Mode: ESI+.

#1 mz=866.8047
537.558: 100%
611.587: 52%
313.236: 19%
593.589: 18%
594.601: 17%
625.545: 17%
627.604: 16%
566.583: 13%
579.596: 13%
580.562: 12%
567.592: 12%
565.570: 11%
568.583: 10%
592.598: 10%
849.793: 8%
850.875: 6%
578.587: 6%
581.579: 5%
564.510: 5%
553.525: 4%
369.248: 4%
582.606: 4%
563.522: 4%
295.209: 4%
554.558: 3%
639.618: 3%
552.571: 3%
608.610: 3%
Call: Tentative composition C54H106NO6+. The selected precursor is its M+2 isotope peak. Retention 71.6 min.

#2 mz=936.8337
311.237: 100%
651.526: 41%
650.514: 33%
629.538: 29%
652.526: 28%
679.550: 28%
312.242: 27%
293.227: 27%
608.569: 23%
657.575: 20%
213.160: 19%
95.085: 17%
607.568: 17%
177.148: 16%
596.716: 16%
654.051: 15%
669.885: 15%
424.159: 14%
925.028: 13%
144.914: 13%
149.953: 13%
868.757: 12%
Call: Fragments: 652.526 C42H70NO4+, 311.237 C22H31O+, 293.227 C22H29+. Tentative composition C61H110NO5+. Retention 71.7 min.

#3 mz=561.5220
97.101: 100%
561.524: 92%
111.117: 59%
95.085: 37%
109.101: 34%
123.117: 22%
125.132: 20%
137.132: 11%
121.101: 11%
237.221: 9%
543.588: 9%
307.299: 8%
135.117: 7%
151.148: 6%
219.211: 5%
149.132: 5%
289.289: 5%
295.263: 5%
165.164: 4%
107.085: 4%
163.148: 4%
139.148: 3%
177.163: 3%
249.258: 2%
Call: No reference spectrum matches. Formula candidates: C37H69O3+, score 0.84. If C37H69O3+: fragments: 125.132 C9H17+, 123.117 C9H15+, 111.117 C8H15+, 109.101 C8H13+, 97.101 C7H13+, 95.085 C7H11+. Retention 71.8 min.

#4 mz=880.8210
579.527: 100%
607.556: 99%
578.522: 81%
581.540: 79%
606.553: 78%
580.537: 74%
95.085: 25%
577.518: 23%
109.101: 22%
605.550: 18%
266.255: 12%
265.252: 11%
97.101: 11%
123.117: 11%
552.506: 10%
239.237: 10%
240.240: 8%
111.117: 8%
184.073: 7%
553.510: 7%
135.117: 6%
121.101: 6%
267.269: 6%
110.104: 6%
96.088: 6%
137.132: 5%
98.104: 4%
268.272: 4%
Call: Tentative composition C55H108NO6+. The selected precursor is its M+2 isotope peak. Retention 71.9 min.

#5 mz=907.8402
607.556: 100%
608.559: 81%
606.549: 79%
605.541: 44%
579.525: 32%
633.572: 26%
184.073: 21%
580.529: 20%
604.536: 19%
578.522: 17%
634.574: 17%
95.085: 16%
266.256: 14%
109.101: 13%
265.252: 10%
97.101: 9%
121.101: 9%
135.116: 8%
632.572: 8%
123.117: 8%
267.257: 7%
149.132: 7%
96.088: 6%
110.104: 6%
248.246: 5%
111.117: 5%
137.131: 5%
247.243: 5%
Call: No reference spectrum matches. No confident formula. Fragments with one fitting formula: 135.116 C10H15+, 121.101 C9H13+, 109.101 C8H13+, 97.101 C7H13+, 95.085 C7H11+. Retention 71.9 min.

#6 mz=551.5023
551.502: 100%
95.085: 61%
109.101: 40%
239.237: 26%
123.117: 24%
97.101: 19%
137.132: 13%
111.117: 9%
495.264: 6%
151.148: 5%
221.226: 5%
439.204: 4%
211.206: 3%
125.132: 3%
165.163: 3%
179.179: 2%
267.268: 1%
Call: Fragments: 239.237 C16H31O+, 137.132 C10H17+, 123.117 C9H15+, 109.101 C8H13+, 97.101 C7H13+, 95.085 C7H11+. The ion is C35H67O4+. Class: Glycerolipids. Retention 72.0 min.

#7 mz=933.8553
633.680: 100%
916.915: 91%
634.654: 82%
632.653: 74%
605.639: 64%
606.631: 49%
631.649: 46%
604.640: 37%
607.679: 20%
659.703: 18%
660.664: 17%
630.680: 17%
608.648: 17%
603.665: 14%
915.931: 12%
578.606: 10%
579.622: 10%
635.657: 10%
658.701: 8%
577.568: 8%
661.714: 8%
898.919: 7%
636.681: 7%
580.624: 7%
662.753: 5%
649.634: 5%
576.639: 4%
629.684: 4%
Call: Tentative composition C58H113N2O6+. A better scan would help confirm this. Retention 72.1 min.

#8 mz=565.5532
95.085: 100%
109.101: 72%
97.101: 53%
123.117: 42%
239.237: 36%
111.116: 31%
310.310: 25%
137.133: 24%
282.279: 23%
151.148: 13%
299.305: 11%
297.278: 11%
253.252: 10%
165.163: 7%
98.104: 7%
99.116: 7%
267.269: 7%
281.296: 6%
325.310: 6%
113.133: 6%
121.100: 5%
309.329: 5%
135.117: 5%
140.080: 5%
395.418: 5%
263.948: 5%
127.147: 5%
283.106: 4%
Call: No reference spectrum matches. Formula candidates: C37H73O3+, score 0.72. If right, neutral C37H72O3, [M+H]+. If C37H73O3+: assigned ions: 123.117 C9H15+, 109.101 C8H13+, 97.101 C7H13+, 95.085 C7H11+. Retention 72.2 min.

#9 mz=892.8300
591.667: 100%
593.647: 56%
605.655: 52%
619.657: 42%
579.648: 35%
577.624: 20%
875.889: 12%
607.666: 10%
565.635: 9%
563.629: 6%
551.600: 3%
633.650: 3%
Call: Tentative composition C56H110NO6+. Retention 72.3 min.

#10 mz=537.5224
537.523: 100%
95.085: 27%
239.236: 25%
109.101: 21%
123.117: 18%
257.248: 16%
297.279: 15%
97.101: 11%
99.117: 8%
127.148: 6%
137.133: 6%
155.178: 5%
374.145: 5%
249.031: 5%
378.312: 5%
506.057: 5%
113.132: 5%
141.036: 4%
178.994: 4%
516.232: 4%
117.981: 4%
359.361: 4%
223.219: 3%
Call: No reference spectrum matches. Formula candidates: C35H69O3+, score 0.71. If right, neutral C35H68O3, [M+H]+. If C35H69O3+: main product ions: 239.236 C16H31O+, 95.085 C7H11+. Retention 72.4 min.

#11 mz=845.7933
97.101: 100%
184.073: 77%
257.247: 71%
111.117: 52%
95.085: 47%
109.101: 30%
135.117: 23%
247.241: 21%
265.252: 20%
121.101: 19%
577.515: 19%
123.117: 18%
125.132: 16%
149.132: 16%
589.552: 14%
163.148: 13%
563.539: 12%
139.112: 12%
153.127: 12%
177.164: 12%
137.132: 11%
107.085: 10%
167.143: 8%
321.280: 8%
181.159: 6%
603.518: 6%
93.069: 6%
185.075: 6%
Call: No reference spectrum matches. No confident formula. Fragments with one fitting formula: 135.117 C10H15+, 111.117 C8H15+, 109.101 C8H13+, 97.101 C7H13+, 95.085 C7H11+. Retention 72.5 min.

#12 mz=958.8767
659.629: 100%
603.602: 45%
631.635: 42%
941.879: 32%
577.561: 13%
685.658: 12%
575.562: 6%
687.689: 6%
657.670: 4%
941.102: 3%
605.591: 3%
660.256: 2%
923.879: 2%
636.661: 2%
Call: The ion is C61H116NO6+. Class: Glycerolipids. A better scan would help confirm this. Retention 72.5 min.

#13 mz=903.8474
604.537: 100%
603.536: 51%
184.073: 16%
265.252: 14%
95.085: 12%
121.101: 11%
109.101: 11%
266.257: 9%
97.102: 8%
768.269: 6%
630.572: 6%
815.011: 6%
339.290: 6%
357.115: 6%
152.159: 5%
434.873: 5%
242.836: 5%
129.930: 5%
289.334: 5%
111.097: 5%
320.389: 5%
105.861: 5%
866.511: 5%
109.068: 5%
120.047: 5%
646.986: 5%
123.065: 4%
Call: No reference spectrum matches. No confident formula. Fragments with one fitting formula: 121.101 C9H13+, 109.101 C8H13+, 97.102 C7H13+, 95.085 C7H11+. Retention 72.5 min.

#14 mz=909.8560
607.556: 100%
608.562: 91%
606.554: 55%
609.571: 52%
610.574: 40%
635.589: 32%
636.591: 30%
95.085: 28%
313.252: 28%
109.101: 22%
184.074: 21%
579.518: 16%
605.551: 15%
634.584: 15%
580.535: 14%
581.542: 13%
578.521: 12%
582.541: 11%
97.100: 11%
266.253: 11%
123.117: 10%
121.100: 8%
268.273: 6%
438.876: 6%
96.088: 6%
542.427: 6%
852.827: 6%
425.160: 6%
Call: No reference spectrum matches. No confident formula. Fragments with one fitting formula: 123.117 C9H15+, 121.100 C9H13+, 109.101 C8H13+, 97.100 C7H13+, 95.085 C7H11+. Retention 72.6 min.

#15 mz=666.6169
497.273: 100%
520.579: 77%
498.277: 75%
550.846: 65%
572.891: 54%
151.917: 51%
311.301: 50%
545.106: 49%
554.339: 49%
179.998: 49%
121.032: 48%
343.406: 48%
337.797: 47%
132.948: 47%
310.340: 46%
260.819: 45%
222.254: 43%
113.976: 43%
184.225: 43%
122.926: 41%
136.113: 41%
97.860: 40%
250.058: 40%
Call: The ion is C45H80NO2+. A better scan would help confirm this. Retention 72.6 min.

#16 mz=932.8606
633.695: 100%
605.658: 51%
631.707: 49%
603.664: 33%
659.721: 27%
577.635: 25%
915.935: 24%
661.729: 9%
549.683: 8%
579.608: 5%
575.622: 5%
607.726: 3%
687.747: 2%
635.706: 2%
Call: Main product ions: 631.707 C45H91+, 605.658 C42H85O+, 579.608 C39H79O2+. Tentative composition C59H114NO6+. Retention 72.7 min.

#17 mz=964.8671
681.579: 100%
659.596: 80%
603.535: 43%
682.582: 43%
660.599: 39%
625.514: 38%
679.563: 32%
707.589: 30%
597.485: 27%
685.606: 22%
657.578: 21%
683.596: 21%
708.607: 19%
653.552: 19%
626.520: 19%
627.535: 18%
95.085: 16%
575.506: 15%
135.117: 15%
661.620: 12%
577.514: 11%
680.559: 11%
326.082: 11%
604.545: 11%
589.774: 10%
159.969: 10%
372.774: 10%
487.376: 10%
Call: Tentative composition C63H114NO5+. A better scan would help confirm this. Retention 72.7 min.

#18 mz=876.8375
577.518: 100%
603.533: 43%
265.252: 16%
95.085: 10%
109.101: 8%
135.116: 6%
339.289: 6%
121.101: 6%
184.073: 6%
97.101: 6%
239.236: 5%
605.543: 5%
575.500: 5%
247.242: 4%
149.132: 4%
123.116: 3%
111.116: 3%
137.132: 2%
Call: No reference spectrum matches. No confident formula. Fragments with one fitting formula: 135.116 C10H15+, 121.101 C9H13+, 109.101 C8H13+, 97.101 C7H13+, 95.085 C7H11+. Retention 72.8 min.

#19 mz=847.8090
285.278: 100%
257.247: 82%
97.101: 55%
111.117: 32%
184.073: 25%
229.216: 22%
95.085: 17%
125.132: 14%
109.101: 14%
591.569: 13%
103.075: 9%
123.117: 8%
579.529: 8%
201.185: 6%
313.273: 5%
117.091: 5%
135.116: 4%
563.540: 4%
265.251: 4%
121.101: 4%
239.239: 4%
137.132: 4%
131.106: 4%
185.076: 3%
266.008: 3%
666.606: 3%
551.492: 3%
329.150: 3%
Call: Fragments: 285.278 C18H37O2+, 257.247 C16H33O2+, 229.216 C14H29O2+, 111.117 C8H15+, 97.101 C7H13+, 95.085 C7H11+. Tentative composition C55H107O5+. Retention 73.0 min.

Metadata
Organism or sample type: Homo sapiens
Acquired on: LTQ Orbitrap Velos
Sample metadata: material: Calu-3 2B4 cells; treatment: mock infection; method: lipidomics, positive mode; time: 0 hours
Title: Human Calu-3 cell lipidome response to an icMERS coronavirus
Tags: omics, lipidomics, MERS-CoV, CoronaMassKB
